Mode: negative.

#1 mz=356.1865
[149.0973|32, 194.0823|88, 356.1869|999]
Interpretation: Ion C21H26NO4-, likely [M-H]- of C21H27NO4; structure open. Class: Benzene and substituted derivatives.
Fragment ions: 149.0973 C10H13O-; 194.0823 C10H12NO3-; 356.1869 precursor

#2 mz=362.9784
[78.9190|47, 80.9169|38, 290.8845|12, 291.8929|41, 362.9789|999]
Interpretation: Reads as inorganic or metal-containing ion.

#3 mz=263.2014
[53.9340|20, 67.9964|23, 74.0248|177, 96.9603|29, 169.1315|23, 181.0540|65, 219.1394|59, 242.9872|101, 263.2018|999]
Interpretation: Tentative composition C17H27O2-.

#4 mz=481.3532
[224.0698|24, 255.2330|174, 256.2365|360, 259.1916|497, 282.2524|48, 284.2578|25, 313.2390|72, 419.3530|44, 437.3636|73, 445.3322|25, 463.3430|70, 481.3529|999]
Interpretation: Ion C28H49O6-, likely [M-H]- of C28H50O6; structure open.
Fragment ions: 255.2330 C16H31O2-; 259.1916 C14H27O4-; 313.2390 C18H33O4-; 419.3530 C27H47O3- (loss of CH2O3); 437.3636 C27H49O4- (loss of CO2); 445.3322 C28H45O4- (loss of 2 H2O); 463.3430 C28H47O5- (loss of H2O); 481.3529 precursor

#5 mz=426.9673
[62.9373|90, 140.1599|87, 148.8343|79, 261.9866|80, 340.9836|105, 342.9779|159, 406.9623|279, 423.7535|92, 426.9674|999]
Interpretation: Reads as inorganic or metal-containing ion.

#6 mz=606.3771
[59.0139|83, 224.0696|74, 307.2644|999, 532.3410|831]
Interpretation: Tentatively the lipid LPC 20:2 (C28H54NO7P, [M+CH3COO]-).
Fragment ions: 59.0139 C2H3O2-; 224.0696 C7H15NO5P-; 307.2644 C20H35O2-; 532.3410 C27H51NO7P- (loss of C3H6O2)

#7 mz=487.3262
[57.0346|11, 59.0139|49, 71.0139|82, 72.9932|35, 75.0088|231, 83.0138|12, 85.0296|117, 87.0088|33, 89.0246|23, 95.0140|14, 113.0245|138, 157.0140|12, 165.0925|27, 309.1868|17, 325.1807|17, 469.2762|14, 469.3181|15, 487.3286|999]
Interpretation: Ion C26H47O8-, likely [M-H]- of C26H48O8; structure open.
Fragment ions: 57.0346 C3H5O-; 59.0139 C2H3O2-; 71.0139 C3H3O2-; 72.9932 C2HO3-; 75.0088 C2H3O3-; 83.0138 C4H3O2-; 85.0296 C4H5O2-; 87.0088 C3H3O3-; 89.0246 C3H5O3-; 95.0140 C5H3O2-; 113.0245 C5H5O3-; 157.0140 C6H5O5-; 165.0925 C10H13O2-; 469.3181 C26H45O7- (loss of H2O); 487.3286 precursor

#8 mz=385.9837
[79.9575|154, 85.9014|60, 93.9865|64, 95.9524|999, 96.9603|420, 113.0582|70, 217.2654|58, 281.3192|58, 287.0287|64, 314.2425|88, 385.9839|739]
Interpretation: Reads as inorganic or metal-containing ion.

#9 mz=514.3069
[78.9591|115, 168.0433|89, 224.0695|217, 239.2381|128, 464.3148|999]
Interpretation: Tentative composition C24H50ClNO6P-.
Fragment ions: 239.2381 C16H31O-

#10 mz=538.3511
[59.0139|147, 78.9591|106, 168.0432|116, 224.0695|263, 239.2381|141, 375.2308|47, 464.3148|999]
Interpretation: Tentatively the lipid LPC O-16:1 (C24H50NO6P, [M+CH3COO]-).
Fragment ions: 59.0139 C2H3O2-; 78.9591 O3P-; 168.0432 C4H11NO4P-; 224.0695 C7H15NO5P-; 239.2381 C16H31O-; 375.2308 C19H36O5P-; 464.3148 C23H47NO6P- (loss of C3H6O2)

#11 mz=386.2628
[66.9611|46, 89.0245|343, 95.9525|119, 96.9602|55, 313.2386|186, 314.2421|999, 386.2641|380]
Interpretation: Ion formula C21H37O6-; adduct and structure open. What was isolated is the M+1 isotope of that ion.

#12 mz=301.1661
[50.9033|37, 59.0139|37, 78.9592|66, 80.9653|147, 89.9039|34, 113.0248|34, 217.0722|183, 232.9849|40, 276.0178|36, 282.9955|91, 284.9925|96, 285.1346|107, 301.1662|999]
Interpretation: No confident formula. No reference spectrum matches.

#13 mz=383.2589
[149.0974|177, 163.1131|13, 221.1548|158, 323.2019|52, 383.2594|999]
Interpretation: Ion C25H35O3-, likely [M-H]- of C25H36O3; structure open.
Fragment ions: 149.0974 C10H13O-; 163.1131 C11H15O-; 221.1548 C14H21O2-; 323.2019 C22H27O2- (loss of C3H8O); 383.2594 precursor

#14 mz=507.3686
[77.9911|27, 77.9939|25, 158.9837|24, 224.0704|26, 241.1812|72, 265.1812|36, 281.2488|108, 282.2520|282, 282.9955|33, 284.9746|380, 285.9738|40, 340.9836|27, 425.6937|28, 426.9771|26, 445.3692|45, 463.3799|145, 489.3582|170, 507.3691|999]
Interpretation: Ion formula C30H51O6-; adduct and structure open.

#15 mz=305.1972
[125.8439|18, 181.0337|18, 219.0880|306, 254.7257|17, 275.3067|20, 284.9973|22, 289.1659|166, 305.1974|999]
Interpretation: Candidate ion formulas, none certain: C15H29O6- (58% of fragment height). If right, neutral C15H30O6, [M-H]-. Assuming C15H29O6-: peaks explained: 289.1659 C14H25O6-, 219.0880 C9H15O6-. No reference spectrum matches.

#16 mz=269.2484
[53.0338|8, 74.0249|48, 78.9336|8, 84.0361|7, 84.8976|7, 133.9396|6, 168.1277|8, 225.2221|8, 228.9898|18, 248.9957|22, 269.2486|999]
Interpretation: Ion C17H33O2-, likely [M-H]- of C17H34O2; structure open.

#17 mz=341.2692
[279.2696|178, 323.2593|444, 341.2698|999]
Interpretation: Ion C20H37O4-, likely [M-H]- of C20H38O4; structure open. Class: Fatty Acyls.
Fragment ions: 279.2696 C19H35O- (loss of CH2O3); 323.2593 C20H35O3- (loss of H2O); 341.2698 precursor
Candidates for C20H38O4 [M-H]-, with the chance of each: Eicosanedioic acid, O=C(O)CCCCCCCCCCCCCCCCCCC(=O)O 0.30; not listed 0.70

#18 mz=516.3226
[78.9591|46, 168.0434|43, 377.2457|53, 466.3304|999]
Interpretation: Likely the lipid LPC O-16:0 (C24H52NO6P, [M+Cl]-).

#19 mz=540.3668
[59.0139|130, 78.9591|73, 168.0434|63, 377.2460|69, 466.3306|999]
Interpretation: Tentatively the lipid PC O-16:0 (C24H52NO6P, [M+CH3COO]-).
Fragment ions: 59.0139 C2H3O2-; 78.9591 O3P-; 168.0434 C4H11NO4P-; 377.2460 C19H38O5P-; 466.3306 C23H49NO6P- (loss of C3H6O2)

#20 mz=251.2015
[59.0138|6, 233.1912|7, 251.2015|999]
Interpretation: Tentatively the lipid FA 16:2 (C16H28O2, [M-H]-).
Fragment ions: 59.0138 C2H3O2-; 233.1912 C16H25O- (loss of H2O); 251.2015 precursor

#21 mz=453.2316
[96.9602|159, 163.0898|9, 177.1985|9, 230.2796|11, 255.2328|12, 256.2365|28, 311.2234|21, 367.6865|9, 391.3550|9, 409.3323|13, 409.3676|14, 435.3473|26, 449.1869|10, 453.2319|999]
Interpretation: Tentative composition C24H37O6S-. Class: Steroids and steroid derivatives.
Fragment ions: 96.9602 HO4S-; 255.2328 C16H31O2-; 311.2234 C18H31O4-; 453.2319 precursor
Candidates for C24H38O6S [M-H]-, with the chance of each: CC(CCC(=O)O)C1CCC2C3CC=C4CC(OS(=O)(=O)O)CCC4(C)C3CCC12C 0.35; not listed 0.65

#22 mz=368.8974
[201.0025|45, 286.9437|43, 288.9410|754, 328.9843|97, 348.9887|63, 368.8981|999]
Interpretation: Tentative composition C12H6Cl3O5S-. What was isolated is the M+2 isotope of that ion.

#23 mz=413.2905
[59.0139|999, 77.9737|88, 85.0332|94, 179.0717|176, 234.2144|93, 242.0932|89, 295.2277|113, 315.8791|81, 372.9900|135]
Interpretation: Ion C23H41O6-, likely [M-H]- of C23H42O6; structure open.
Fragment ions: 59.0139 C2H3O2-; 179.0717 C10H11O3-; 295.2277 C18H31O3-

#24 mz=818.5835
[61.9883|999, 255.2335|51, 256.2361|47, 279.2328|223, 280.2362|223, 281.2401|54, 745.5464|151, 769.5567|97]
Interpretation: Tentative composition C44H83NO10P-. What was isolated is the M+2 isotope of that ion.

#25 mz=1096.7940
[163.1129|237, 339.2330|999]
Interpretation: Tentatively the lipid PC 56:9 (C64H110NO8P, [M+HCOO]-).
Fragment ions: 163.1129 C11H15O-; 339.2330 C23H31O2-
